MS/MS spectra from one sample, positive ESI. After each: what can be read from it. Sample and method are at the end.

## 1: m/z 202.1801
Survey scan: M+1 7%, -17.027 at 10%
62.061 [83] "C2H8NO+", 85.065 [31] "C5H9O+", 102.092 [437] "C5H12NO+", 123.117 [31] "C9H15+ loss of C2H9NO2", 128.953 [37], 167.107 [56], 202.180 [1000] "precursor"
ID: Tentatively 4-Hydroxy-1-(2-hydroxyethyl)-2,2,6,6-tetramethylpiperidine, CC1(C)CC(O)CC(C)(C)N1CCO or a related isomer (C11H23NO2, [M+H]+). Confidence 0.52. RT 1080 s. Energy setting: 35.
Chance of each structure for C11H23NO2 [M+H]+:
- 0.39 4-Hydroxy-1-(2-hydroxyethyl)-2,2,6,6-tetramethylpiperidine, CC1(C)CC(O)CC(C)(C)N1CCO
- 0.04 1-(2-hydroxyethyl)-2,2,5,6-tetramethylpiperidin-4-ol, CC1C(O)CC(C)(C)N(CCO)C1C
- 0.04 1-(2-hydroxyethyl)-2,2,5,5-tetramethylpiperidin-4-ol, CC1(C)CN(CCO)C(C)(C)CC1O
- 0.53 other

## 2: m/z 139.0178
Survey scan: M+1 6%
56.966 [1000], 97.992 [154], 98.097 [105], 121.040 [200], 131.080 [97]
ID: Reads as inorganic or metal-containing ion. A better scan would help confirm this. Confidence 0.78. RT 1082 s. Energy setting: 35.

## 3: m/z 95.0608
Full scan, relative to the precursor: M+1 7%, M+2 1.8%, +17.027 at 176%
50.039 [5], 53.998 [28], 54.034 [19] "C3H4N+ loss of C2H3N", 67.055 [14], 68.050 [117] "C4H6N+ loss of HCN", 95.061 [1000] "precursor"
ID: Likely formula C5H6N2 ([M+H]+, ion C5H7N2+). Confidence 0.75. RT 1082 s. Energy setting: 35.

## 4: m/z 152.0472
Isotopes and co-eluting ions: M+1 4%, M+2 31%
58.066 [100] "C3H8N+ loss of C3H3KO", 59.074 [94], 73.066 [7] "C4H9O+ loss of C2H2KN", 111.056 [6], 134.060 [9], 134.097 [8], 135.055 [9], 152.047 [1000] "precursor"
ID: Tentatively Caprolactam, OC1=NCCCCC1 (C6H11NO, [M+K]+). This ion alone may not settle the call. Confidence 0.65. RT 1083 s. Energy setting: 35.

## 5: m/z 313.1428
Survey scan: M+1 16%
91.055 [1000] "C7H7+", 149.024 [287] "C8H5O3+", 193.134 [75]
ID: Likely Benzyl butyl phthalate, CCCCOC(=O)c1ccccc1C(=O)OCc1ccccc1 or a close isomer (C19H20O4, [M+H]+). Likely class: Benzene and substituted derivatives. Confidence 0.86. RT 1086 s. Energy setting: 35.
Chance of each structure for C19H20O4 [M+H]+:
- 0.86 Benzyl butyl phthalate, CCCCOC(=O)c1ccccc1C(=O)OCc1ccccc1
- 0.14 other

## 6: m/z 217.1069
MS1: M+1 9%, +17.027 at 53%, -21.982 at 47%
83.050 [119] "C5H7O+", 83.086 [41] "C6H11+", 89.060 [155] "C4H9O2+", 101.060 [183] "C5H9O2+", 111.044 [503] "C6H7O2+", 127.076 [41] "C7H11O2+ loss of C3H6O3", 129.055 [355] "C6H9O3+ loss of C4H8O2", 155.070 [1000] "C8H11O3+ loss of C2H6O2", 173.081 [892] "C8H13O4+ loss of C2H4O", 199.097 [58] "C10H15O4+ loss of H2O", 217.107 [530] "precursor"
ID: Tentatively Lactone G (AA-DEG), O=C1CCCCC(=O)OCCOCCO1 (C10H16O5, [M+H]+). Confidence 0.62. RT 1088 s. Energy setting: 35.
Chance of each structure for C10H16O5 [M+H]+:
- 0.62 Lactone G (AA-DEG), O=C1CCCCC(=O)OCCOCCO1
- 0.38 other

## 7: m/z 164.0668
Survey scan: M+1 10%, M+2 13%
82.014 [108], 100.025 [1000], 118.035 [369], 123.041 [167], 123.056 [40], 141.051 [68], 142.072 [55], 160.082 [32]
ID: Likely magnesium adduct ion: MgC6H10N3O+. Confidence 0.56. RT 1088 s. Energy setting: 35.

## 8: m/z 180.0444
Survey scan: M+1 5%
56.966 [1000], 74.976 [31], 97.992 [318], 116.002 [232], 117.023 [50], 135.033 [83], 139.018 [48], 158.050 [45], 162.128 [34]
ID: Likely calcium adduct ion: CaC6H10N3O+. Confidence 0.90. RT 1092 s. Energy setting: 35.

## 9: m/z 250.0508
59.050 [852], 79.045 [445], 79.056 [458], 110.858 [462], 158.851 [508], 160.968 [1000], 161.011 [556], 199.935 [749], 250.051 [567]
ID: Tentative composition C7H17KNO4S+. This ion alone may not settle the call. RT 1095 s. Energy setting: 35.

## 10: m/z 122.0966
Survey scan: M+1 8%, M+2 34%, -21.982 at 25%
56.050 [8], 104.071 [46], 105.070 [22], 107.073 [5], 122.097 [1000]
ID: Composition C8H12N+; not identified further. RT 1101 s. Energy setting: 35.

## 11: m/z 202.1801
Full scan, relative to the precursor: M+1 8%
50.054 [21], 59.980 [18], 62.061 [95] "C2H8NO+", 68.003 [21], 80.938 [20], 83.086 [27] "C6H11+", 102.092 [288] "C5H12NO+", 117.106 [23], 149.096 [25], 167.106 [27], 191.850 [25], 202.180 [1000] "precursor"
ID: Likely 4-Hydroxy-1-(2-hydroxyethyl)-2,2,6,6-tetramethylpiperidine, CC1(C)CC(O)CC(C)(C)N1CCO (C11H23NO2, [M+H]+). A better scan would help confirm this. Confidence 0.73. RT 1101 s. Energy setting: 35.
Chance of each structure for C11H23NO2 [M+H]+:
- 0.73 4-Hydroxy-1-(2-hydroxyethyl)-2,2,6,6-tetramethylpiperidine, CC1(C)CC(O)CC(C)(C)N1CCO
- 0.04 1-(2-hydroxyethyl)-2,2,5,6-tetramethylpiperidin-4-ol, CC1C(O)CC(C)(C)N(CCO)C1C
- 0.03 1-(2-hydroxyethyl)-2,2,5,5-tetramethylpiperidin-4-ol, CC1(C)CN(CCO)C(C)(C)CC1O
- 0.20 other

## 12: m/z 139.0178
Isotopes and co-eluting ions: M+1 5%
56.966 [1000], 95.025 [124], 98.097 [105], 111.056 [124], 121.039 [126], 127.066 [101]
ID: Reads as inorganic or metal-containing ion. A better scan would help confirm this. Confidence 0.78. RT 1103 s. Energy setting: 35.

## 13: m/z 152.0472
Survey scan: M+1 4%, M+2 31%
58.066 [94] "C3H8N+ loss of C3H3KO", 59.074 [93], 111.055 [5], 124.087 [5], 134.060 [11], 134.096 [21], 135.055 [11], 152.047 [1000] "precursor"
ID: Tentatively Caprolactam, OC1=NCCCCC1 (C6H11NO, [M+K]+). This ion alone may not settle the call. Confidence 0.66. RT 1105 s. Energy setting: 35.

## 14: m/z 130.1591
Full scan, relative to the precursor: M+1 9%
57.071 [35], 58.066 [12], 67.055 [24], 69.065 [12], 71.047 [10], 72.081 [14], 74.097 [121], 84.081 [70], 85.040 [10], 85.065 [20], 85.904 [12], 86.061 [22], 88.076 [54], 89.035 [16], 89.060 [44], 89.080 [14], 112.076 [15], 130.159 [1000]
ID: Tentative composition C8H20N+. RT 1105 s. Energy setting: 35.

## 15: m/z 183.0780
83.086 [75] "C6H11+ loss of H5O4P", 98.985 [1000] "H4O4P+ loss of C6H12", 115.965 [147], 118.968 [387], 123.080 [107], 127.016 [379] "C2H8O4P+ loss of C4H8", 137.096 [76], 141.114 [72], 141.984 [139], 155.048 [74] "C4H12O4P+ loss of C2H4"
ID: Tentatively Triethyl phosphate, CCOP(=O)(OCC)OCC or a related isomer (C6H15O4P, [M+H]+). Confidence 0.64. The spectrum may be mixed. RT 1107 s. Energy setting: 35.
Chance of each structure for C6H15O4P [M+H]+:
- 0.37 Triethyl phosphate, CCOP(=O)(OCC)OCC
- 0.63 other

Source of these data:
Sample metadata: blank injection
Repository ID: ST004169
